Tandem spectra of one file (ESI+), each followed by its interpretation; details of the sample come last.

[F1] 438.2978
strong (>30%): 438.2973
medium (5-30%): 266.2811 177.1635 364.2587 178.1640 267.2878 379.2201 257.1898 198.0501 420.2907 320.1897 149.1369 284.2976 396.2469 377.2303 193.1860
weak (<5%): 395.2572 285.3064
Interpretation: Ion formula C21H45NO6P+; adduct and structure open. This scan alone may not settle the call. tR 6.0 min.

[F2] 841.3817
strong (>30%): 841.3854 [C41H54N8NaO10+ (precursor)]
medium (5-30%): 839.4059 781.3788 782.3693 280.2208 661.3127 601.2894 781.3325 [C40H48N5NaO10+•] 172.1246 [C13H16+•] 696.3934 542.2796 779.3627 [C40H50N7NaO8+•] 541.2701 779.3944 337.2378 339.2301 139.0775 279.2007
Interpretation: Best ion formula, uncertain: C41H54N8NaO10+. This scan alone may not settle the call. tR 6.0 min.

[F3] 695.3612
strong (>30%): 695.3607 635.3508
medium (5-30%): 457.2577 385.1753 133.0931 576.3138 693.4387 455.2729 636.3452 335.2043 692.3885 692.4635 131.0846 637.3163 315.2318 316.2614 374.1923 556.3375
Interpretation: Best ion formula, uncertain: C36H55O13+. This scan alone may not settle the call. tR 6.0 min.

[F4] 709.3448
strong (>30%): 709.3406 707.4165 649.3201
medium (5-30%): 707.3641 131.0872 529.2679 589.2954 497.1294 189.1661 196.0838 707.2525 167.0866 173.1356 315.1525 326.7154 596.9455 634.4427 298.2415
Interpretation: Best ion formula, uncertain: C34H54NaO14+. This scan alone may not settle the call. tR 6.0 min.

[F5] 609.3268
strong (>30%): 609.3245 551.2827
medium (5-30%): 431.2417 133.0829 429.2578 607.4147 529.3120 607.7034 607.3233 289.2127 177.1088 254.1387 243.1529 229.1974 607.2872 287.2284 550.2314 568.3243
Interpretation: Best ion formula, uncertain: C33H45N4O7+. The call may need more than this one scan. tR 6.0 min.

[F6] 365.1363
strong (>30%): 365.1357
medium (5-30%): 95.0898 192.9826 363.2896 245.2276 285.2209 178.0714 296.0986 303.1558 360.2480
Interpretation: Best ion formula, uncertain: C20H22NaO5+. Another ion of the same compound would help confirm this. tR 6.0 min.

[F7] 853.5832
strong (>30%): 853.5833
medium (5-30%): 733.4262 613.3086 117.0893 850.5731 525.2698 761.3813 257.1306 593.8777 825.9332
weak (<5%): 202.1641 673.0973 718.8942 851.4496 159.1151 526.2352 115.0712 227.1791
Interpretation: Best ion formula, uncertain: C42H86NaO15+. Another ion of the same compound would help confirm this. tR 6.1 min.

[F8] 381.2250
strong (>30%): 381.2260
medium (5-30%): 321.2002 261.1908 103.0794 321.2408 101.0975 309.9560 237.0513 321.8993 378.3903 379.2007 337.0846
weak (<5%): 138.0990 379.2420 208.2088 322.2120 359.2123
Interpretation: Best ion formula, uncertain: C19H34NaO6+. This scan alone may not settle the call. tR 6.1 min.

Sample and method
Source: Homo sapiens
MS platform: maXis
Preparation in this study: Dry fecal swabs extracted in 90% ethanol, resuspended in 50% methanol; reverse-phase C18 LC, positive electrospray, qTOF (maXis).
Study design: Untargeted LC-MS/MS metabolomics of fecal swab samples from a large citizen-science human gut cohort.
Material: feces
Extract: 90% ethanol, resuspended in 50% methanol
Clinical group: healthy
Project: AmericanGut3K dataset
